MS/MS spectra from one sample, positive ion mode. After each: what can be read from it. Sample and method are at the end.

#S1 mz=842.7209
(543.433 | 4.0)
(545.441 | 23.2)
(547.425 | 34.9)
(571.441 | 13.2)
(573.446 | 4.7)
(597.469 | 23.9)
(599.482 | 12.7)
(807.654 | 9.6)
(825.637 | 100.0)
Ion formula C53H96NO6+; adduct and structure open. This scan alone may not settle the call. Much of the strong signal is not assigned to this ion. RT = 26.3 min

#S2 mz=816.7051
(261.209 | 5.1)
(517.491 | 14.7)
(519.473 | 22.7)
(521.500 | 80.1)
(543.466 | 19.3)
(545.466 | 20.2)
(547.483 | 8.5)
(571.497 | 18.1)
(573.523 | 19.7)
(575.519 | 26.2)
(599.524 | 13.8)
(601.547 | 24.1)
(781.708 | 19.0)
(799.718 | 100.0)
Best ion formula, uncertain: C51H94NO6+. RT = 26.3 min

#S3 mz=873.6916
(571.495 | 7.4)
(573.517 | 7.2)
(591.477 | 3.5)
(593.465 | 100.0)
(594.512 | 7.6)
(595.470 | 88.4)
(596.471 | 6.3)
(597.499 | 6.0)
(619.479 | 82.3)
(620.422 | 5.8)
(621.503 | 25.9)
Best ion formula, uncertain: C55H94NaO6+. This scan alone may not settle the call. RT = 26.3 min

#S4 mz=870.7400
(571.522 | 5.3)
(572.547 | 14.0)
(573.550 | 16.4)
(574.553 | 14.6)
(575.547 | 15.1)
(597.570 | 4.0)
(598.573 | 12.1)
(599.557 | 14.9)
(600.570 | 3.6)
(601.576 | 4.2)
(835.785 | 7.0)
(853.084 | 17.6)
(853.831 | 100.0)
Best ion formula, uncertain: C55H98NO6+. The selected precursor is its M+2 isotope peak. RT = 26.3 min

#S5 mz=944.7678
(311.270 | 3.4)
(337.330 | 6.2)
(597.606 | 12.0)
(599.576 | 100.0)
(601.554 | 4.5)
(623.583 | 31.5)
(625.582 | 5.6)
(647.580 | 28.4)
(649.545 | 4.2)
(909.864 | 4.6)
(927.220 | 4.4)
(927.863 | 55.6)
Best ion formula, uncertain: C61H102NO6+. This scan alone may not settle the call. RT = 26.4 min.
Annotated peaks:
  599.576 = C41H75O2+
  601.554 = C40H73O3+

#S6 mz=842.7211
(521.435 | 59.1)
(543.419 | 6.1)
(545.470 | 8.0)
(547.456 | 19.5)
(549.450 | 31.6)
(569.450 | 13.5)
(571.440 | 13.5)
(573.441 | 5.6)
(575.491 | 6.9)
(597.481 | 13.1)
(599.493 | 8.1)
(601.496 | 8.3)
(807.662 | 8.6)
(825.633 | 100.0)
Best ion formula, uncertain: C53H96NO6+. Much of the strong signal is not assigned to this ion. RT = 26.5 min

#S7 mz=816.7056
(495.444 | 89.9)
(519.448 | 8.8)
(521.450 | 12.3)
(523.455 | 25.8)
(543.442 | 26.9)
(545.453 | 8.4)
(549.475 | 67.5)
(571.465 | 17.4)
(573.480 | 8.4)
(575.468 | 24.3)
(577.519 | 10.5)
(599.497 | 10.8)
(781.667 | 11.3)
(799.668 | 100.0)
Ion formula C51H94NO6+; adduct and structure open. Class: Glycerolipids. RT = 26.5 min.
Annotated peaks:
  495.444 = C34H57NO+•
  543.442 = C35H59O4+
  545.453 = C35H61O4+
  549.475 = C34H63NO4+•
  575.468 = C36H63O5+
  577.519 = C37H69O4+
  781.667 = C51H89O5+ (H2O + NH3 lost)

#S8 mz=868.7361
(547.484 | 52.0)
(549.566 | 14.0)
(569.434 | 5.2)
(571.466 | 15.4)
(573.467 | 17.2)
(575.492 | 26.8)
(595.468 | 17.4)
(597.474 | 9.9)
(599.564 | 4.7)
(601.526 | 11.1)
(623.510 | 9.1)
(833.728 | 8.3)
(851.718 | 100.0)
Ion formula C55H98NO6+; adduct and structure open. RT = 26.6 min

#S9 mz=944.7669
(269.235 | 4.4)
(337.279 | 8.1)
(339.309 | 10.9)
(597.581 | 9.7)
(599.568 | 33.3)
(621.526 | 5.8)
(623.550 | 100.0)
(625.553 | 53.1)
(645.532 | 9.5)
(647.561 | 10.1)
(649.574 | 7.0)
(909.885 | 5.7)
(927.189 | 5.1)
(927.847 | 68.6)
Best ion formula, uncertain: C61H102NO6+. Class: Glycerolipids. RT = 26.6 min.
Annotated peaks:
  597.581 = C38H77O4+
  625.553 = C42H73O3+
  647.561 = C41H75O5+
  649.574 = C41H77O5+

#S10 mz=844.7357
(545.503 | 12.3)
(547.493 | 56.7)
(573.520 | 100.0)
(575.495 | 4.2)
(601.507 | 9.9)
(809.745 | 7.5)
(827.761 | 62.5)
Best ion formula, uncertain: C53H98NO6+. RT = 26.6 min

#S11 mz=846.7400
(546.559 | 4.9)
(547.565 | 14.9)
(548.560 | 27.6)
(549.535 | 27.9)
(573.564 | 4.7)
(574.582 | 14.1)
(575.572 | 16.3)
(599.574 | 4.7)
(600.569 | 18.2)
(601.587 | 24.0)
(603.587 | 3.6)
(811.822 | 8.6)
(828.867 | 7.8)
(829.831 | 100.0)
Best ion formula, uncertain: C53H98NO6+. The selected precursor is its M+2 isotope peak. RT = 26.7 min

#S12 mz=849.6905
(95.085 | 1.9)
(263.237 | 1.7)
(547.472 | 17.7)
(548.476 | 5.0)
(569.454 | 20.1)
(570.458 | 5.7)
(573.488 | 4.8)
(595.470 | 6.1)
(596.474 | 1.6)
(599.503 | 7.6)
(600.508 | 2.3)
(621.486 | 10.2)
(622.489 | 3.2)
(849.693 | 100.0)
Best ion formula, uncertain: C53H94NaO6+. RT = 26.7 min.
Annotated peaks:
  95.085 = C7H11+
  263.237 = C18H31O+
  547.472 = C35H63O4+
  573.488 = C37H65O4+
  599.503 = C39H67O4+
  621.486 = C39H66NaO4+
  849.693 = C53H94NaO6+ (precursor)

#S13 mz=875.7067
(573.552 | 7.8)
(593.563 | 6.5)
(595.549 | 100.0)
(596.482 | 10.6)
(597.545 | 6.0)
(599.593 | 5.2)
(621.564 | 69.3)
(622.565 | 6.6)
Ion formula C55H96NaO6+; adduct and structure open. This scan alone may not settle the call. RT = 26.7 min

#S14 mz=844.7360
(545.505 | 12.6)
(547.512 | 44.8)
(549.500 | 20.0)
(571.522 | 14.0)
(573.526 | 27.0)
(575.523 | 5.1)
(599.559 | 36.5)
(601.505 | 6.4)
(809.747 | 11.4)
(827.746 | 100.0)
Ion formula C53H98NO6+; adduct and structure open. This scan alone may not settle the call. RT = 26.7 min

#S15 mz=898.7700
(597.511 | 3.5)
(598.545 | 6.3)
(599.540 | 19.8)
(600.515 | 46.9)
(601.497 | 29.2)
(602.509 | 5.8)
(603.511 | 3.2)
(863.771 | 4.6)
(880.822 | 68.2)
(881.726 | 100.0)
Best ion formula, uncertain: C57H102NO6+. The selected precursor is its M+2 isotope peak. RT = 26.8 min

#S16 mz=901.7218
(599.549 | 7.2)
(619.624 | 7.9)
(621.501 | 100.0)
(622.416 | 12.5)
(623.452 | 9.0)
Ion formula C57H98NaO6+; adduct and structure open. This scan alone may not settle the call. RT = 26.8 min

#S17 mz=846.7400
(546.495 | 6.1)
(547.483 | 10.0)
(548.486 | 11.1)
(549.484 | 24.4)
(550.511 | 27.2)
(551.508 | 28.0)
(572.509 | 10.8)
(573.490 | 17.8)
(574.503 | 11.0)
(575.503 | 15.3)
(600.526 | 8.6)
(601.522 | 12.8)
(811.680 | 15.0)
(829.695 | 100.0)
Best ion formula, uncertain: C53H98NO6+. The selected precursor is its M+2 isotope peak. RT = 26.8 min

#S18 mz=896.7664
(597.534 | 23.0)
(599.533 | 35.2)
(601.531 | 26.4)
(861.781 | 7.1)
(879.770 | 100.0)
Best ion formula, uncertain: C57H102NO6+. RT = 26.9 min

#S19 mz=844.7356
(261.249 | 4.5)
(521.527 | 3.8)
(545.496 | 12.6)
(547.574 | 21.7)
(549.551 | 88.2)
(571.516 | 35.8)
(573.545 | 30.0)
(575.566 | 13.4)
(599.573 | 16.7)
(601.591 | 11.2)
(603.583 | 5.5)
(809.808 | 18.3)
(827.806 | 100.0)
Ion formula C53H98NO6+; adduct and structure open. This scan alone may not settle the call. RT = 26.9 min

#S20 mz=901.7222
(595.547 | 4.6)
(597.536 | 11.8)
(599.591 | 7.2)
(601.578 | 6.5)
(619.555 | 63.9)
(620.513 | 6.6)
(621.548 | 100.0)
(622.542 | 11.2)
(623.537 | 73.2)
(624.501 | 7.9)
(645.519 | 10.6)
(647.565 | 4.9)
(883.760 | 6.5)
Ion formula C57H98NaO6+; adduct and structure open. This scan alone may not settle the call. RT = 26.9 min

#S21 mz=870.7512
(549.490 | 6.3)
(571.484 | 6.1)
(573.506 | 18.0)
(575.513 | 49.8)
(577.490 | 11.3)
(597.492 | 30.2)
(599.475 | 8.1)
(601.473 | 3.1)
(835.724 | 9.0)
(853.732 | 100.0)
Best ion formula, uncertain: C55H100NO6+. RT = 26.9 min

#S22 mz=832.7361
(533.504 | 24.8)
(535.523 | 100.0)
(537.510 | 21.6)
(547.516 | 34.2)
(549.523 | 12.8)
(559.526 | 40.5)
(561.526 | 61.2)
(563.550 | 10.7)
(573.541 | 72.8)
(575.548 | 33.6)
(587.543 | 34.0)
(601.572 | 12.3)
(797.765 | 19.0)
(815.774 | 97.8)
Best ion formula, uncertain: C52H98NO6+. RT = 27.0 min

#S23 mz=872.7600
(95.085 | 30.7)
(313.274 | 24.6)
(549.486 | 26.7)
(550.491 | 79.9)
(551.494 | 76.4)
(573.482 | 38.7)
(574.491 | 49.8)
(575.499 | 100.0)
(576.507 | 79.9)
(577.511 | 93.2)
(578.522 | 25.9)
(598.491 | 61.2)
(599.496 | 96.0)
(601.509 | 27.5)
Ion formula C55H100NO6+; adduct and structure open. The selected precursor is its M+2 isotope peak. RT = 27.0 min

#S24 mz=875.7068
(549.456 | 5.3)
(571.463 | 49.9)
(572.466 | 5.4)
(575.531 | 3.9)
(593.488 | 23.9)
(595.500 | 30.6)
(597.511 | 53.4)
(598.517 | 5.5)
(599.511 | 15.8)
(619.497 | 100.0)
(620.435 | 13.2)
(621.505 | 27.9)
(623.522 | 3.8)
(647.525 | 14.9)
Ion formula C55H96NaO6+; adduct and structure open. This scan alone may not settle the call. RT = 27.0 min

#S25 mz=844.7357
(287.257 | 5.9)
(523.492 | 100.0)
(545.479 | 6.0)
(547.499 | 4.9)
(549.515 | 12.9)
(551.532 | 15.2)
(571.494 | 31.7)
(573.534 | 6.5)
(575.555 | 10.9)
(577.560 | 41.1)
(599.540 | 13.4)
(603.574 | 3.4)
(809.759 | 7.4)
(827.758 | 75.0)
Best ion formula, uncertain: C53H98NO6+. RT = 27.0 min

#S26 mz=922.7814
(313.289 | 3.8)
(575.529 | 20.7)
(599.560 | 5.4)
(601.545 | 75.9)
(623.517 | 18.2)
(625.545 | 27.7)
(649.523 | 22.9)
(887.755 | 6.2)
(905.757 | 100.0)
C59H104NO6+; most likely C59H100O6 as [M+NH4]+. No structure assigned. RT = 27.1 min

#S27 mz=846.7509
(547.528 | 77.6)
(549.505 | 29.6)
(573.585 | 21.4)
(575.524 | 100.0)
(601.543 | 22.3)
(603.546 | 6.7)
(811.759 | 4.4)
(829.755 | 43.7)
Best ion formula, uncertain: C53H100NO6+. This scan alone may not settle the call. RT = 27.1 min

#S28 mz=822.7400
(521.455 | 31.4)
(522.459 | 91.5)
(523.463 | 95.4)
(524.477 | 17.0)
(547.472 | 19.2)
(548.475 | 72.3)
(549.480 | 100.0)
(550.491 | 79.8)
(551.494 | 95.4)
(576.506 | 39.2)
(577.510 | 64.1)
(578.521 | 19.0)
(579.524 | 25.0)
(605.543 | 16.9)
No confident formula. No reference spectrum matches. RT = 27.1 min

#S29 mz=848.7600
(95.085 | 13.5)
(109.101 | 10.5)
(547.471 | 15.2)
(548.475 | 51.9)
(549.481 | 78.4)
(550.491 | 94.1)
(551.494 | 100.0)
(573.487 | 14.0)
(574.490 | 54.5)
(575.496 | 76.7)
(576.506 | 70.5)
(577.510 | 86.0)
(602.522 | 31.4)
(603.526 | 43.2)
Best ion formula, uncertain: C53H100NO6+. The selected precursor is its M+2 isotope peak. RT = 27.1 min

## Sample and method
Instrument: LTQ Velos ETD
Study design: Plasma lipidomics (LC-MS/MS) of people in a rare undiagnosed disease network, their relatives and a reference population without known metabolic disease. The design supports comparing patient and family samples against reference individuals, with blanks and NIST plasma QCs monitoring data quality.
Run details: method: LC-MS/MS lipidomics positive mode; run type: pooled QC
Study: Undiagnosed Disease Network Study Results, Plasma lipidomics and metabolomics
